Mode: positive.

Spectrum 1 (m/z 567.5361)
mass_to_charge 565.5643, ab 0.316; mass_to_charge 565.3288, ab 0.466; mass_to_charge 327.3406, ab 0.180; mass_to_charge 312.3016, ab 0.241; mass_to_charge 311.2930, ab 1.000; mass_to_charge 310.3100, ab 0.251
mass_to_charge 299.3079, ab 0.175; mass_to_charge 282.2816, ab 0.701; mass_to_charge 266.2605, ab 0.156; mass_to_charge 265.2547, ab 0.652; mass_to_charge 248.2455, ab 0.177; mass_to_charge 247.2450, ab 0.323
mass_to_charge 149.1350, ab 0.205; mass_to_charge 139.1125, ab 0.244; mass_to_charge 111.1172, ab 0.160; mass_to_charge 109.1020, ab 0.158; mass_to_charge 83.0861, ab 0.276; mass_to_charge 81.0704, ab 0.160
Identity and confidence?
Ion formula probably C36H71O4+. Eluted at 8.3 min.

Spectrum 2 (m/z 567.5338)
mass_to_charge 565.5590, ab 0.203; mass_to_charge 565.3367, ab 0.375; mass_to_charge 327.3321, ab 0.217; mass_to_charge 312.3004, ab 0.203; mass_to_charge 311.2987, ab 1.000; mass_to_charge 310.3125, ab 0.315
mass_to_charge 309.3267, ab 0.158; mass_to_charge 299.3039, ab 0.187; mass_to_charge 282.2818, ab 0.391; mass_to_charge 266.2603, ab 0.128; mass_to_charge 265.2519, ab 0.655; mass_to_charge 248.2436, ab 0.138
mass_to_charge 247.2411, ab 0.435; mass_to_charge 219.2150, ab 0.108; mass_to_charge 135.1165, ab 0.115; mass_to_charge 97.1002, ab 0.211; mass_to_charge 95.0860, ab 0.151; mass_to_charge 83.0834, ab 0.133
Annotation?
Composition C36H71O4+; not identified further. A better scan would help confirm this. Some main peaks are unassigned, so the spectrum may be mixed. Eluted at 8.1 min.

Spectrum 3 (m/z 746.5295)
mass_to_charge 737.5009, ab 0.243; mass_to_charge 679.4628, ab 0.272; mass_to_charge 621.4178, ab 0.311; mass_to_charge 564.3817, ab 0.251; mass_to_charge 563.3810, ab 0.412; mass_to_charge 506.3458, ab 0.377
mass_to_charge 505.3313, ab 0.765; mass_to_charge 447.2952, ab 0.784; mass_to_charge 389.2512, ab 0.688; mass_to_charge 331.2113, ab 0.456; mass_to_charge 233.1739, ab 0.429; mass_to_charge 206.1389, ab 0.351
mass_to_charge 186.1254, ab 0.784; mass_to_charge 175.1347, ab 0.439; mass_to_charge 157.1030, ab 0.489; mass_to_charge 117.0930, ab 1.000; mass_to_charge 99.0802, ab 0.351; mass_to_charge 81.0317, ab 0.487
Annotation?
No confident formula. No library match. Eluted at 8.2 min.

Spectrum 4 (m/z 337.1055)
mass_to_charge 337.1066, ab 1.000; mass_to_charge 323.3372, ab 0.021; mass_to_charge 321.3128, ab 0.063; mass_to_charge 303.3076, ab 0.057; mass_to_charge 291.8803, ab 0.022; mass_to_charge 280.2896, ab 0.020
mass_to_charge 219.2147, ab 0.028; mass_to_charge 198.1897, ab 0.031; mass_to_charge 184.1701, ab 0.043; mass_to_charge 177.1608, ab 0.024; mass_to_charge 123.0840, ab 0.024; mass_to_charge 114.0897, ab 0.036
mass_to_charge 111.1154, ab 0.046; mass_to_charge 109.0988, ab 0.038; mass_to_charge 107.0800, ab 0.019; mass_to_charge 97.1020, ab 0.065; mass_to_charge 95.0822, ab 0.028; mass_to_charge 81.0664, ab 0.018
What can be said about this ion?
Ion formula probably C18H18NaO5+. Eluted at 8.2 min.

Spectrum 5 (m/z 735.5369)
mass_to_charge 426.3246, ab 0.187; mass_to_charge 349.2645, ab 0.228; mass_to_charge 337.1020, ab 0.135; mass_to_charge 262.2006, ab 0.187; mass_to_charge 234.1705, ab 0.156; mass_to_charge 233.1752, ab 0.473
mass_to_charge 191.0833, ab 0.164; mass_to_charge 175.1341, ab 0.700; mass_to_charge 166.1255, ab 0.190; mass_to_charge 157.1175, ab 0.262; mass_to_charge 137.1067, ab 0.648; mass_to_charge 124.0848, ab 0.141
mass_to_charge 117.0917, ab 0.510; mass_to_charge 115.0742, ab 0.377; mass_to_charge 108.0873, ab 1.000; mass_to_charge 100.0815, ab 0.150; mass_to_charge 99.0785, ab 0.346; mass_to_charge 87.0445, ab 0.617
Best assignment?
By mass alone: 117.0917 C6H13O2+, 87.0445 C4H7O2+. No confident formula. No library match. Eluted at 8.2 min.

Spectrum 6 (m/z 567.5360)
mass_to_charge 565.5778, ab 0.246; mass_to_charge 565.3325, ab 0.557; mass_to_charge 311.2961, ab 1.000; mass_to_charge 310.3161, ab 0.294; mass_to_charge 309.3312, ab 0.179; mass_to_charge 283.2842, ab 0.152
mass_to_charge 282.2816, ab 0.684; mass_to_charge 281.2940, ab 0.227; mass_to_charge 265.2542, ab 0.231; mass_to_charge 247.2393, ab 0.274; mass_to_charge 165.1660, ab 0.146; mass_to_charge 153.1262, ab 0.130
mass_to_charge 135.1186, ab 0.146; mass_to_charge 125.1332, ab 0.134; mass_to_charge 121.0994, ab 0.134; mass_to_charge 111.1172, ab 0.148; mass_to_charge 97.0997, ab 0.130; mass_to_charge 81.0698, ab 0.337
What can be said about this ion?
Ion formula probably C36H71O4+. Some main peaks are unassigned, so the spectrum may be mixed. Eluted at 8.2 min.

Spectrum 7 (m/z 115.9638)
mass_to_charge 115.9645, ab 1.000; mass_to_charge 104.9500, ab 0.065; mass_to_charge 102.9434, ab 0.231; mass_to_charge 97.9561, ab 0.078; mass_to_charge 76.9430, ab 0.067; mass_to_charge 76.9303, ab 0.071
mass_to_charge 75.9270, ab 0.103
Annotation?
Reads as inorganic or metal-containing ion. (p = 0.65). Eluted at 8.2 min.

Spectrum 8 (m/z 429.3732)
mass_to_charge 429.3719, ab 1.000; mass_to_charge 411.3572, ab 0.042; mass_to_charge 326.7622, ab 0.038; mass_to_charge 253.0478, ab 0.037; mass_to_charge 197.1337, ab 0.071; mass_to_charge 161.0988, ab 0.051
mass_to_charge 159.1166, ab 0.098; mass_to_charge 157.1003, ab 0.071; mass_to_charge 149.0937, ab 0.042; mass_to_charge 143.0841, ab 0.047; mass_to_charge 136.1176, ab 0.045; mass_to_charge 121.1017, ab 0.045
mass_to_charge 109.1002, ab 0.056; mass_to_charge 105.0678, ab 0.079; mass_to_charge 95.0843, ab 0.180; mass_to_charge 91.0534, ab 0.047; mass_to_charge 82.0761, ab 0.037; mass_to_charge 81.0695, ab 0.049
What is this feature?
Ion formula probably C29H49O2+. Eluted at 8.3 min.

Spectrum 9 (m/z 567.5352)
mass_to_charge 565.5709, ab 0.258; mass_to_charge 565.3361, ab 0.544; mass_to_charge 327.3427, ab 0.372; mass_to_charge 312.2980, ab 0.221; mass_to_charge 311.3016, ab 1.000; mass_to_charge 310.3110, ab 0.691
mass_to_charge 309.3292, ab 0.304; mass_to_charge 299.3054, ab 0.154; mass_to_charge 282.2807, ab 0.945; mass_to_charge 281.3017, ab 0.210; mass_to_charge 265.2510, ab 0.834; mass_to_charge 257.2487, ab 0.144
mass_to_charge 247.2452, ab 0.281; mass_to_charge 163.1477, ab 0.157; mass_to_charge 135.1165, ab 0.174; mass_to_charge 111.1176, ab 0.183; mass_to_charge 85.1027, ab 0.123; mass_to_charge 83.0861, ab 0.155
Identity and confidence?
Composition C36H71O4+; not identified further. A better scan would help confirm this. Some main peaks are unassigned, so the spectrum may be mixed. Eluted at 8.1 min.

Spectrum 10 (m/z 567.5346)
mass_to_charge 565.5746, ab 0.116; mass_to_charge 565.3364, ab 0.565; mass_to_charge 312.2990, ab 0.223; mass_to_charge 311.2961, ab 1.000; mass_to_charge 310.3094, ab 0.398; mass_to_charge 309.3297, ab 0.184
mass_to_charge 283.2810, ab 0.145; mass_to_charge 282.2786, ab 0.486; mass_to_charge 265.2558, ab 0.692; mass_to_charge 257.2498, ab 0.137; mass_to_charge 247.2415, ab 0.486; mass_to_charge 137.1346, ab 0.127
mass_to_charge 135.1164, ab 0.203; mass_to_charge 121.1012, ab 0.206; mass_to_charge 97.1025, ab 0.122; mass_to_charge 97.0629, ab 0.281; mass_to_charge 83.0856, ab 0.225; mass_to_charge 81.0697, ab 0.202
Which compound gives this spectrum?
Ion formula probably C36H71O4+. A better scan would help confirm this. Some main peaks are unassigned, so the spectrum may be mixed. Eluted at 8.3 min.

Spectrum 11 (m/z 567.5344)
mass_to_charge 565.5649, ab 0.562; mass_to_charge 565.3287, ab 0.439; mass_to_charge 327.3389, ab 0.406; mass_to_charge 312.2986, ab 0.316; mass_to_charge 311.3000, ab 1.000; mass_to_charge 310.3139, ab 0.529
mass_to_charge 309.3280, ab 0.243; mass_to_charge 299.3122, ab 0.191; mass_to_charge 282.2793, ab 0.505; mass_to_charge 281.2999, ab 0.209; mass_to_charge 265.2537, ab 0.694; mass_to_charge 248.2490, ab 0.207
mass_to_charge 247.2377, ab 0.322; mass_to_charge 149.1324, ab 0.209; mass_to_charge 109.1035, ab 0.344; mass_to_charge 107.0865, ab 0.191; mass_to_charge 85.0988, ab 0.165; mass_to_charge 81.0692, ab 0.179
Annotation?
Ion formula probably C36H71O4+. A better scan would help confirm this. Some main peaks are unassigned, so the spectrum may be mixed. Eluted at 8.1 min.

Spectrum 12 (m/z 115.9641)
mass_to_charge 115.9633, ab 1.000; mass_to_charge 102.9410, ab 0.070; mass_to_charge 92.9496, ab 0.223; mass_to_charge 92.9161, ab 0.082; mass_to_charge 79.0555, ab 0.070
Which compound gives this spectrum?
Reads as inorganic or metal-containing ion. (p = 0.65). Eluted at 8.2 min.

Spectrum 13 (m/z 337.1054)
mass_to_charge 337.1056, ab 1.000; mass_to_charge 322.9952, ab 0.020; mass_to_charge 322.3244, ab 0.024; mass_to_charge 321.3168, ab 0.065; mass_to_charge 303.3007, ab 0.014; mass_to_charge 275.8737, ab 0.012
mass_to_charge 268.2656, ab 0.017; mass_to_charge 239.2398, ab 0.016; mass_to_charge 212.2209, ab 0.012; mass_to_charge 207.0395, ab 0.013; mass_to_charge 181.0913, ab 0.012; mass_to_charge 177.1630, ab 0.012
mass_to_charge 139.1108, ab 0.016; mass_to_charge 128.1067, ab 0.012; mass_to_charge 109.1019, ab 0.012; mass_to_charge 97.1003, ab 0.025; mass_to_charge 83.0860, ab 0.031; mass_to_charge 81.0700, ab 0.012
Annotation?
Ion formula probably C18H18NaO5+. A better scan would help confirm this. Eluted at 8.2 min.

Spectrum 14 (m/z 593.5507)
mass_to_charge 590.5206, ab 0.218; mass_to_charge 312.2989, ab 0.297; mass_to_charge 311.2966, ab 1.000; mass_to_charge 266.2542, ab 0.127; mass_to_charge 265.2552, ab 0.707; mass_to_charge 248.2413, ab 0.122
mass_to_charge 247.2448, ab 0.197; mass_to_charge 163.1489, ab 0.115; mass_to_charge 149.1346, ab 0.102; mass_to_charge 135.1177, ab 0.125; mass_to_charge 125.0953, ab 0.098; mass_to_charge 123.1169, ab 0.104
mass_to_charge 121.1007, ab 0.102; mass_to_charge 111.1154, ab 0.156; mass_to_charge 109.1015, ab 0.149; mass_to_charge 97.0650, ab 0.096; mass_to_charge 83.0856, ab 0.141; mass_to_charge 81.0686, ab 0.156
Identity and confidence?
Ion formula probably C38H73O4+. A better scan would help confirm this. Eluted at 8.2 min.

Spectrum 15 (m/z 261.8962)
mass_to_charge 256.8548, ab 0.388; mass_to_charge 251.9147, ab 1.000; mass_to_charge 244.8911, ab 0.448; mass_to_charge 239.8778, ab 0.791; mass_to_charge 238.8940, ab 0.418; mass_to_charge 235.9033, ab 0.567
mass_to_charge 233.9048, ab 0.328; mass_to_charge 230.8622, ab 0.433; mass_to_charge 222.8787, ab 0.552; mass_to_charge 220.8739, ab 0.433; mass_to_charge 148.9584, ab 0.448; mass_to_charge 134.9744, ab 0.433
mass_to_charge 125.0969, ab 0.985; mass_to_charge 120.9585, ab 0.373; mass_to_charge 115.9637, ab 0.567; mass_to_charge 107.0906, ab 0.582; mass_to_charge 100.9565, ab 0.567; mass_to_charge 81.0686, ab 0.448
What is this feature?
Reads as inorganic or metal-containing ion. (p = 0.65). Eluted at 8.4 min.

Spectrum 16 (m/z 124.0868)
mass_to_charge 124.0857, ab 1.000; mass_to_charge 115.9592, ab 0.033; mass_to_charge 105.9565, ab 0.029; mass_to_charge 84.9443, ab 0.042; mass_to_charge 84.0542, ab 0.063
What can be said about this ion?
Composition C6H10N3+; not identified further. A better scan would help confirm this. Eluted at 8.1 min.

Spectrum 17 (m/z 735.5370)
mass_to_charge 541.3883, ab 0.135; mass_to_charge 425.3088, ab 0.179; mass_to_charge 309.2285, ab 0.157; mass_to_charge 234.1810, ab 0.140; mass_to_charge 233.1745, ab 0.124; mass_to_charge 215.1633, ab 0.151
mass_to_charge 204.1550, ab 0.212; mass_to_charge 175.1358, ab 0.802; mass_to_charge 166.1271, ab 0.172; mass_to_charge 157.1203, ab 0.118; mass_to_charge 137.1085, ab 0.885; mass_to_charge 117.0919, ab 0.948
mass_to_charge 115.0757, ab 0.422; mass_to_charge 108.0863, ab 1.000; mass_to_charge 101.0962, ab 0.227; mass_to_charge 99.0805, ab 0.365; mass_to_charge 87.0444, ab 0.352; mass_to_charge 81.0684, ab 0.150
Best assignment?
By mass alone: 117.0919 C6H13O2+, 115.0757 C6H11O2+, 101.0962 C6H13O+, 99.0805 C6H11O+, 87.0444 C4H7O2+. No confident formula. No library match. Eluted at 8.3 min.

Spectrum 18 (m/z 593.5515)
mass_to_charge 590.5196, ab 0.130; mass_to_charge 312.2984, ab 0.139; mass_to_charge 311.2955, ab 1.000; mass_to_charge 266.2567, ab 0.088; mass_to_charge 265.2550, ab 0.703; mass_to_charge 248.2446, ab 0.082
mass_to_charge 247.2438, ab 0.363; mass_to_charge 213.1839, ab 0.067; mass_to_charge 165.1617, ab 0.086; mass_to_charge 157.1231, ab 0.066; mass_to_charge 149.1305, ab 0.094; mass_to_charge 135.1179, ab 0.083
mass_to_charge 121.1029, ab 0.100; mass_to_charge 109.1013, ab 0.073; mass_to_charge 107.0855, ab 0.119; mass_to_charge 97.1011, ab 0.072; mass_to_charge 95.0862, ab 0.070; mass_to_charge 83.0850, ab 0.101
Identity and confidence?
Ion formula probably C38H73O4+. A better scan would help confirm this. Eluted at 8.3 min.

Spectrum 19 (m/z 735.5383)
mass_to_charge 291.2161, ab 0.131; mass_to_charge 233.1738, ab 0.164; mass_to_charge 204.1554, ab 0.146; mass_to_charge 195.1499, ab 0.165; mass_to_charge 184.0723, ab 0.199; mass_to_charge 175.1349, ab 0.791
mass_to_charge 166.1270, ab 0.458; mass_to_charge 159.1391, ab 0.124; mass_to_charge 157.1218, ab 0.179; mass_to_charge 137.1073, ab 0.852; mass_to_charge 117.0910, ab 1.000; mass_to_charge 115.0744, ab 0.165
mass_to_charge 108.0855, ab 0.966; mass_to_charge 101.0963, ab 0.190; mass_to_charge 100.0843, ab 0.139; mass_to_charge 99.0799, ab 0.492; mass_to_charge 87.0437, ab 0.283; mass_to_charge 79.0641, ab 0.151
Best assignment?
By mass alone: 137.1073 C8H13N2+, 101.0963 C6H13O+, 87.0437 C4H7O2+. No confident formula. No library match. Eluted at 8.2 min.

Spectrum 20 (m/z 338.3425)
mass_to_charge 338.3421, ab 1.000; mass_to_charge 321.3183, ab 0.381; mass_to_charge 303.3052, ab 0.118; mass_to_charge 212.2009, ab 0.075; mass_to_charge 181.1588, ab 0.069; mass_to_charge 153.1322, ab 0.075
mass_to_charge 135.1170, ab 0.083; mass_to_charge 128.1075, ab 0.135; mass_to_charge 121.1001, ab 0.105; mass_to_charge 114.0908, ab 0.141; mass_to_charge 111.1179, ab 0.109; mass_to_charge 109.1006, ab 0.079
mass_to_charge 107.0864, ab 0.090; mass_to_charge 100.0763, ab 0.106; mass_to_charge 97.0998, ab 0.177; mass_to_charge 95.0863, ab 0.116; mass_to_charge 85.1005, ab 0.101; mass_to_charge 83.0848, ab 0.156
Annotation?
Tentatively the lipid FA 22:1 amide (C22H43NO, [M+H]+). (p = 0.62). Eluted at 8.1 min.
Fragment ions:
  83.0848 C6H11+
  85.1005 C6H13+
  95.0863 C7H11+
  100.0763 C5H10NO+
  107.0864 C8H11+
  109.1006 C8H13+
  111.1179 C8H15+
  114.0908 C6H12NO+
  128.1075 C7H14NO+
  135.1170 C10H15+
  181.1588 C12H21O+
  212.2009 C13H26NO+
  303.3052 C22H39+
  338.3421 C22H44NO+ (precursor)

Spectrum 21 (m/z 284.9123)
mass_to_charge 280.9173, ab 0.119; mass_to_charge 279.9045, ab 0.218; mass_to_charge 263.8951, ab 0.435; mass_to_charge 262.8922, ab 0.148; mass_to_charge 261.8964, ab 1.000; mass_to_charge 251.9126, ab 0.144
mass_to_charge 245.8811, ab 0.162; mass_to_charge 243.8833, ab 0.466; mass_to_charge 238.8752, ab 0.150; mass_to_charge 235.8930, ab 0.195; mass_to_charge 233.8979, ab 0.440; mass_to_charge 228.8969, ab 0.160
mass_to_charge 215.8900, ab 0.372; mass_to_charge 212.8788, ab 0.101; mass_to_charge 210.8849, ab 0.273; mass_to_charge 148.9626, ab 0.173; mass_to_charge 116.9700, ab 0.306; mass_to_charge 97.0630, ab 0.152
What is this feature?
Reads as inorganic or metal-containing ion. (p = 0.65). Eluted at 8.1 min.

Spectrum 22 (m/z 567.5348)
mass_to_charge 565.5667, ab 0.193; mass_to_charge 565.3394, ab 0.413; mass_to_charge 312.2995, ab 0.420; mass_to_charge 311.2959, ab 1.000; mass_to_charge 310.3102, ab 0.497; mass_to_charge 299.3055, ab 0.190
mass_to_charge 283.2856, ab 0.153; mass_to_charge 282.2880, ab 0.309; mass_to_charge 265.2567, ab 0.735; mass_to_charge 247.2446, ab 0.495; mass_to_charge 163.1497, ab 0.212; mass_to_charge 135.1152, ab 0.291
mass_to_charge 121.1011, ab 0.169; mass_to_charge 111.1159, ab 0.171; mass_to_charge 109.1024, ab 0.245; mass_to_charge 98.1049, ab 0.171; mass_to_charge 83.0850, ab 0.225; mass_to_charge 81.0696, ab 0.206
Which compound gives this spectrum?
Ion formula probably C36H71O4+. A better scan would help confirm this. Some main peaks are unassigned, so the spectrum may be mixed. Eluted at 8.3 min.

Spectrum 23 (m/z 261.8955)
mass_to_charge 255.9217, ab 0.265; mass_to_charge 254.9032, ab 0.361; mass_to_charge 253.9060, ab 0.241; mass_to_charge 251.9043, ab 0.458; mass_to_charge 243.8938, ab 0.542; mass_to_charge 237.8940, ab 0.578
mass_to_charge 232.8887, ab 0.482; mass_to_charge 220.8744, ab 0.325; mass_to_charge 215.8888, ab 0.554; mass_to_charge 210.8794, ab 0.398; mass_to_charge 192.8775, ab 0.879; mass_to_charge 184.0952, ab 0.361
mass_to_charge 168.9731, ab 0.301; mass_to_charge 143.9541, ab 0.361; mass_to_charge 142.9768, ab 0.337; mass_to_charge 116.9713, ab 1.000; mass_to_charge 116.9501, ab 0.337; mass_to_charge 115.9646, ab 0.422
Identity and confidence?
Reads as inorganic or metal-containing ion. (p = 0.65). Eluted at 8.1 min.

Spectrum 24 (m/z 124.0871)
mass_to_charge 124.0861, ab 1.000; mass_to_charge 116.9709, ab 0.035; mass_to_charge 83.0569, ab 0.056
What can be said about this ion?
Composition C6H10N3+; not identified further. A better scan would help confirm this. Eluted at 8.2 min.

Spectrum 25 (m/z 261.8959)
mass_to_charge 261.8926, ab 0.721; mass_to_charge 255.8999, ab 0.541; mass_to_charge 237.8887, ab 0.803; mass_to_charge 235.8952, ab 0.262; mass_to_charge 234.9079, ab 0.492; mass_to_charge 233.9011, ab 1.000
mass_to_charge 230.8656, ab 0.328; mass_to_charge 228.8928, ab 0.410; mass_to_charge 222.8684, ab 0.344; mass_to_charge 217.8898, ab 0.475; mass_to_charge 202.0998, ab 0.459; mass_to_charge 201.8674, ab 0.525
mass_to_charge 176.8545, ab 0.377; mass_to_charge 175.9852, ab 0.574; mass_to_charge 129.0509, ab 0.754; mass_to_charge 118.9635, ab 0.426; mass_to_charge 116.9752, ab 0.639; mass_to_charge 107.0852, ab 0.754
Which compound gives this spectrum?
Reads as inorganic or metal-containing ion. (p = 0.65). Eluted at 8.3 min.

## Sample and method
Organism or sample type: Homo sapiens
Acquired on: maXis
Study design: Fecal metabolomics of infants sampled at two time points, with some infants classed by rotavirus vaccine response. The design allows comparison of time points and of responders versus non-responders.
Recent antibiotic use: <6 months
Material: stool
Clinical group: rotavirus vaccine non-responder
Extract: ethanol extraction
Title: CMI - UVA Fecal Metabolomics 10.11.2018
